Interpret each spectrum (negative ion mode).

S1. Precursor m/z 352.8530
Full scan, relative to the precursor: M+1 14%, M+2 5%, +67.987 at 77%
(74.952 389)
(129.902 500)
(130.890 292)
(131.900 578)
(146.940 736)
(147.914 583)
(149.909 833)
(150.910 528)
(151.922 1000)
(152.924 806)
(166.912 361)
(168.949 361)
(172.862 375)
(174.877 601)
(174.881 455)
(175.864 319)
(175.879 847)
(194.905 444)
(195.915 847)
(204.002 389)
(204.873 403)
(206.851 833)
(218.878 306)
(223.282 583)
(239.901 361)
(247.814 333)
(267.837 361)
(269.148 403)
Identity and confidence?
Likely inorganic or metal-containing ion. This scan alone may not settle the call. (p = 0.78). Observed at 14.3 min. Collision energy 15.

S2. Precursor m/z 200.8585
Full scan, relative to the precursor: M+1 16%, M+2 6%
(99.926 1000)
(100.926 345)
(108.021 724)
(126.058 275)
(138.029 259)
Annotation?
Likely inorganic or metal-containing ion. This scan alone may not settle the call. (p = 0.78). Observed at 11.2 min. Collision energy 15.

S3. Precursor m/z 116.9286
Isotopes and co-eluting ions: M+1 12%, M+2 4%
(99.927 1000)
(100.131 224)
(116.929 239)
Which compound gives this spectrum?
Likely inorganic or metal-containing ion. This scan alone may not settle the call. (p = 0.78). Observed at 12.1 min. Collision energy 15.

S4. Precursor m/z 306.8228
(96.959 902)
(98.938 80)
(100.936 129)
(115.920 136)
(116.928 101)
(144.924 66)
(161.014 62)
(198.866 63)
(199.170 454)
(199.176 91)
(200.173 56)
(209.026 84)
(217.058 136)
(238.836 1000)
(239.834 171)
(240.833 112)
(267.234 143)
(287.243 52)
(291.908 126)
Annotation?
Likely inorganic or metal-containing ion. This scan alone may not settle the call. (p = 0.78) The spectrum may be mixed. Observed at 10.2 min. Collision energy 15.

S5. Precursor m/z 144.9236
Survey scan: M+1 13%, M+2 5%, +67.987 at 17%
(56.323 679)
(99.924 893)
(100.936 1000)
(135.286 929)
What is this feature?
Likely inorganic or metal-containing ion. This scan alone may not settle the call. (p = 0.78). Observed at 12.2 min. Collision energy 15.

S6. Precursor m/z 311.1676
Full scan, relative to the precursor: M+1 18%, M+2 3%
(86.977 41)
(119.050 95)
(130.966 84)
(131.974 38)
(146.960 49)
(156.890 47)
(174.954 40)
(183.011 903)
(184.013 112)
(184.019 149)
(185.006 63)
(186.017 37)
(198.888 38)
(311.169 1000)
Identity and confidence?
Likely formula C17H28O3S ([M-H]-, ion C17H27O3S-). Likely class: Benzene and substituted derivatives. (p = 0.87). Observed at 13.5 min. Collision energy 15.
Assigned peaks: 311.169 = precursor; 183.011 = C8H7O3S-; 119.050 = C8H7O-

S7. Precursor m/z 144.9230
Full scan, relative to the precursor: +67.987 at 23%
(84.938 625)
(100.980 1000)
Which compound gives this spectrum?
Likely inorganic or metal-containing ion. This scan alone may not settle the call. (p = 0.76). Observed at 11.5 min. Collision energy 15.

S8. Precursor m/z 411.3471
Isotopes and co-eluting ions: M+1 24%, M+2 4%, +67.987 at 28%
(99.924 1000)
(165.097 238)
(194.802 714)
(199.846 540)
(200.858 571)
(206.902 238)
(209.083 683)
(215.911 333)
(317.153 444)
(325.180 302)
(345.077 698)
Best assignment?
Ion formula probably C25H47O4-. Some main peaks are unassigned, so the spectrum may be mixed. Observed at 11.7 min. Collision energy 15.

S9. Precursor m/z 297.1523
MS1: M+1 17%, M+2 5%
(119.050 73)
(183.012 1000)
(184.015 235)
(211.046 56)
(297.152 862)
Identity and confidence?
Likely formula C16H26O3S ([M-H]-, ion C16H25O3S-). This scan alone may not settle the call. (p = 0.93). Observed at 11.6 min. Collision energy 15.
Assigned peaks: 297.152 = precursor; 183.012 = C8H7O3S-; 119.050 = C8H7O-
Candidates for C16H26O3S [M-H]-, with the chance of each: 0.29 4-decylbenzenesulfonic acid, CCCCCCCCCCc1ccc(S(=O)(=O)O)cc1; 0.03 4-decan-3-ylbenzenesulfonic acid, CCCCCCCC(CC)c1ccc(S(=O)(=O)O)cc1; 0.68 none of these

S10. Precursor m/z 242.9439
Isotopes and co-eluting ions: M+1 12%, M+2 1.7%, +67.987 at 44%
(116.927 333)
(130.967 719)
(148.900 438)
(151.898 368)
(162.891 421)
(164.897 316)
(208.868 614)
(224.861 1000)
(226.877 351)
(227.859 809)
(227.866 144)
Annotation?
Likely inorganic or metal-containing ion. This scan alone may not settle the call. (p = 0.78). Observed at 14.8 min. Collision energy 15.

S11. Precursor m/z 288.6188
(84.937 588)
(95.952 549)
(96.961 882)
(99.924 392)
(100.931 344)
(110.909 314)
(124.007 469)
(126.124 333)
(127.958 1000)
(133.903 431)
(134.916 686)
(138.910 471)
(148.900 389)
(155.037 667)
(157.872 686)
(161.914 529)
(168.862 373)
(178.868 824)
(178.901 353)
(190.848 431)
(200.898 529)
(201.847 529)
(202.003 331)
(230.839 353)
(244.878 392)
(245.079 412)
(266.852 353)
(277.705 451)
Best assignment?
Likely multiply charged ion. Another ion of the same compound would help confirm this. (p = 0.90) The spectrum may be mixed. Observed at 13.5 min. Collision energy 15.

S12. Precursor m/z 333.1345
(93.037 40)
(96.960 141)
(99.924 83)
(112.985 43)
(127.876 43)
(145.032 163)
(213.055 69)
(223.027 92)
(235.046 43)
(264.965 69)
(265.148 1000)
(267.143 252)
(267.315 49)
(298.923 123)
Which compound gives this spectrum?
Likely formula C12H26O4S ([M-H+HCOONa]-, ion C13H26NaO6S-). Another ion of the same compound would help confirm this. (p = 0.86) The spectrum may be mixed. Observed at 10.7 min. Collision energy 15.
Assigned peaks: 265.148 = C12H25O4S- loss of CHNaO2; 213.055 = C8H14NaO3S-; 145.032 = C6H9O2S-; 112.985 = C2H2NaO4-; 96.960 = HO4S-; 93.037 = C3H9OS-

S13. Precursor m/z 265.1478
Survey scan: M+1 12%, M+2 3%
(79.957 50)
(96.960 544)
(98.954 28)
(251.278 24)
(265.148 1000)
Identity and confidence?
Likely formula C12H26O4S ([M-H]-, ion C12H25O4S-). Likely class: Organic sulfuric acids and derivatives. This scan alone may not settle the call. (p = 0.81). Observed at 10.8 min. Collision energy 15.
Assigned peaks: 265.148 = precursor; 96.960 = HO4S-
Candidates for C12H26O4S [M-H]-, with the chance of each: 0.28 Dodecyl sulfate, CCCCCCCCCCCCOS(=O)(=O)O; 0.05 dodecan-5-yl hydrogen sulfate, CCCCCCCC(CCCC)OS(=O)(=O)O; 0.05 dodecan-6-yl hydrogen sulfate, CCCCCCC(CCCCC)OS(=O)(=O)O; 0.04 dodecan-4-yl hydrogen sulfate, CCCCCCCCC(CCC)OS(=O)(=O)O; 0.03 10-methylundecyl hydrogen sulfate, CC(C)CCCCCCCCCOS(=O)(=O)O; 0.55 none of these

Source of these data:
Mass spectrometer: Waters SYNAPT G2-S
